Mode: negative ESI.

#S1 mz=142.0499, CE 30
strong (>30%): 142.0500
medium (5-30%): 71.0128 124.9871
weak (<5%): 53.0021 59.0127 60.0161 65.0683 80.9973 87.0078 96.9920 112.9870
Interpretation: Ion C6H8NO3-, likely [M-H]- of C6H9NO3; structure open. Retention 8.0 min.
Annotated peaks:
  142.0500 = C6H8NO3- (precursor)
  96.9920 = C4HO3- (loss of C2H7N)
  87.0078 = C3H3O3- (loss of C3H5N)
  80.9973 = C4HO2- (loss of C2H7NO)
  71.0128 = C3H3O2- (loss of C3H5NO)
  59.0127 = C2H3O2- (loss of C4H5NO)
  53.0021 = C3HO- (loss of C3H7NO2)

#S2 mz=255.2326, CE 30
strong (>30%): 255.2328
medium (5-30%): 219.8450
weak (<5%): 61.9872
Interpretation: Ion formula C16H31O2-; adduct and structure open. A better scan would help confirm this. Retention 8.1 min.

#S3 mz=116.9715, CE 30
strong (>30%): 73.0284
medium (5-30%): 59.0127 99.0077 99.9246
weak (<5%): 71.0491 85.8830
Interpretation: Unassigned. Retention 8.1 min.

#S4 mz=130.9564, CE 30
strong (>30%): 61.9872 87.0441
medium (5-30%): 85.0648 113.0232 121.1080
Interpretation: Unassigned. Retention 8.1 min.

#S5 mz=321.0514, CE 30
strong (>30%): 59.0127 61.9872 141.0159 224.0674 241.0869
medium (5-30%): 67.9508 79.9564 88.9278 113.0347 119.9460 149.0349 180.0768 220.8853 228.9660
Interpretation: No annotation. Retention 8.1 min.

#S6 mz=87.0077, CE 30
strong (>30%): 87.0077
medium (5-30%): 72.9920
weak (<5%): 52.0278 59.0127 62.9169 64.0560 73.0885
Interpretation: Mass differences fit CO to 59.0127. Retention 8.1 min.

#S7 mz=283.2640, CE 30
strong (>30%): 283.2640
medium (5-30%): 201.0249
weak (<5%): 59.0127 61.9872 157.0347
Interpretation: Ion formula C18H35O2-; adduct and structure open. Retention 8.2 min.

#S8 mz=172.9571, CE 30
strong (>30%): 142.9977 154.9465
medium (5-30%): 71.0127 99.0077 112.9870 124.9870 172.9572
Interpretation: Reads as inorganic or metal-containing ion. The spectrum may be mixed. Retention 8.2 min.

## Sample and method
Sample origin: Mus musculus
Instrument: Thermo Q Exactive HF-X Orbitrap
Study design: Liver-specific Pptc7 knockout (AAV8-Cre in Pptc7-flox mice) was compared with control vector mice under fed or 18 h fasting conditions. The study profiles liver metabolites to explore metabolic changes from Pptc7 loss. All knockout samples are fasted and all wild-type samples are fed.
Genotype: wild type
Extract: acetonitrile/methanol/water 4/4/2
Material: Liver
Method: HILIC negative mode
Treatment: fed (control)
Project: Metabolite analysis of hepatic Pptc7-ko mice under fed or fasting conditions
